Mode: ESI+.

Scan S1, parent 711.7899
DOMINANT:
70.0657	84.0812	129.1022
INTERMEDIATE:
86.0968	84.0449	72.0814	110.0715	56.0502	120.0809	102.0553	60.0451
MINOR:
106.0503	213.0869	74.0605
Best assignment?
By mass alone: 86.0968 C5H12N+, 84.0812 C5H10N+, 70.0657 C4H8N+. It comes off at 363 s.

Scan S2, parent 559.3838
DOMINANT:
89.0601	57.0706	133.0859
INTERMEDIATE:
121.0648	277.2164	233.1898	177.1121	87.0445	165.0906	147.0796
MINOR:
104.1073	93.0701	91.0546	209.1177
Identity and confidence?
Main product ions: 89.0601 C4H9O2+, 57.0706 C4H9+. [M+H]+ of C30H54O9; best candidate, uncertain: Anapoe-X-114, CC(C)(C)CC(C)(C)c1ccc(OCCOCCOCCOCCOCCOCCOCCOCCO)cc1. It comes off at 181 s.
Ranked candidates for C30H54O9 [M+H]+: Anapoe-X-114, CC(C)(C)CC(C)(C)c1ccc(OCCOCCOCCOCCOCCOCCOCCOCCO)cc1 0.70; not listed 0.30

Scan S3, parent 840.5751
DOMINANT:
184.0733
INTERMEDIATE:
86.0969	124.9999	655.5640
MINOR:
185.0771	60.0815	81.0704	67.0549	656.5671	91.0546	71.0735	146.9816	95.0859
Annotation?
By mass alone: 86.0969 C5H12N+, 81.0704 C6H9+, 60.0815 C3H10N+. It comes off at 306 s.

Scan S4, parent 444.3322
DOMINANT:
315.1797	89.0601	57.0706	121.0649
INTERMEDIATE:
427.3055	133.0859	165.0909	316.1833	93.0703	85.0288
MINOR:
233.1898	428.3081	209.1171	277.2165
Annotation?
Neutral losses: NH3 to 427.3055. Fragment formulas: 427.3055 C24H43O6+, 315.1797 C16H27O6+, 165.0909 C10H13O2+, 121.0649 C8H9O+, 93.0703 C7H9+, 57.0706 C4H9+. [M+NH4]+ of C24H42O6, probably CC(C)(C)CC(C)(C)c1ccc(OCCOCCOCCOCCOCCO)cc1. It comes off at 183 s.
Ranked candidates for C24H42O6 [M+NH4]+: CC(C)(C)CC(C)(C)c1ccc(OCCOCCOCCOCCOCCO)cc1 0.76; not listed 0.24

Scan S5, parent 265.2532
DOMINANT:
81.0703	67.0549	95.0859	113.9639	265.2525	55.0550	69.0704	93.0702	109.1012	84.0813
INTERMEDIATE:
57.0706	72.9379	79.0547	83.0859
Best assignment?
By mass alone: 95.0859 C7H11+, 81.0703 C6H9+, 67.0549 C5H7+. It comes off at 375 s.

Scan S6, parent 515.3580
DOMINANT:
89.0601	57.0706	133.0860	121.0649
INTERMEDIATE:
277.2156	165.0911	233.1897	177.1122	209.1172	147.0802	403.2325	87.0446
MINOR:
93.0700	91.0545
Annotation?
[M+H]+ of C28H50O8, probably CC(C)(C)CC(C)(C)c1ccc(OCCOCCOCCOCCOCCOCCOCCO)cc1. Likely class: Benzene and substituted derivatives. It comes off at 182 s.
Ranked candidates for C28H50O8 [M+H]+: CC(C)(C)CC(C)(C)c1ccc(OCCOCCOCCOCCOCCOCCOCCO)cc1 0.72; not listed 0.28

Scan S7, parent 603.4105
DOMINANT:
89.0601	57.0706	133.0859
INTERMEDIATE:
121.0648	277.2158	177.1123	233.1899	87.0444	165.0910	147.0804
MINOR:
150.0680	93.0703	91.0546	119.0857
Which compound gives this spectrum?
Fragments: 133.0859 C6H13O3+, 89.0601 C4H9O2+, 57.0706 C4H9+. [M+H]+ of C32H58O10; best candidate, uncertain: Igepal CA, CC(C)(C)CC(C)(C)c1ccc(OCCOCCOCCOCCOCCOCCOCCOCCOCCO)cc1. Likely class: Benzene and substituted derivatives. It comes off at 180 s.
Ranked candidates for C32H58O10 [M+H]+: Igepal CA, CC(C)(C)CC(C)(C)c1ccc(OCCOCCOCCOCCOCCOCCOCCOCCOCCO)cc1 0.58; not listed 0.42

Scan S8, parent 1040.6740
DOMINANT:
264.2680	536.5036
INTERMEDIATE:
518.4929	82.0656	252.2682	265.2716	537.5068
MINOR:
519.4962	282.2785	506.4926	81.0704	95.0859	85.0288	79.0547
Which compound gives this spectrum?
Peaks explained: 518.4929 C34H64NO2+, 264.2680 C18H34N+, 82.0656 C5H8N+. Likely formula C52H97NO19 ([M+H]+, ion C52H98NO19+). It comes off at 209 s.

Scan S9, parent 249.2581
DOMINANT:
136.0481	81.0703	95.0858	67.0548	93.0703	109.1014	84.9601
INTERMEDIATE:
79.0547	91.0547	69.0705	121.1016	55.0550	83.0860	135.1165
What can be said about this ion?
Assigned ions: 95.0858 C7H11+, 81.0703 C6H9+. The ion is C18H33+. It comes off at 415 s.

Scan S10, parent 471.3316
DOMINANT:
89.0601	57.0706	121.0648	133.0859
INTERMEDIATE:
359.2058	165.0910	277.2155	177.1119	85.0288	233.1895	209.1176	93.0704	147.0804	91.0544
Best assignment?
Main product ions: 359.2058 C18H31O7+, 277.2155 C18H29O2+, 165.0910 C10H13O2+, 121.0648 C8H9O+, 85.0288 C4H5O2+, 57.0706 C4H9+. [M+H]+ of C26H46O7, probably CC(C)(C)CC(C)(C)c1ccc(OCCOCCOCCOCCOCCOCCO)cc1. Likely class: Benzene and substituted derivatives. It comes off at 182 s.
Ranked candidates for C26H46O7 [M+H]+: CC(C)(C)CC(C)(C)c1ccc(OCCOCCOCCOCCOCCOCCO)cc1 0.76; not listed 0.24

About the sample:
Source: Mus musculus
MS platform: Q Exactive Plus
Sample: material: large intestine tissue; treatment: carnitine; time: 10 days of treatment; health: acute Chagas disease (T. cruzi infected); intestine segment position: C
Data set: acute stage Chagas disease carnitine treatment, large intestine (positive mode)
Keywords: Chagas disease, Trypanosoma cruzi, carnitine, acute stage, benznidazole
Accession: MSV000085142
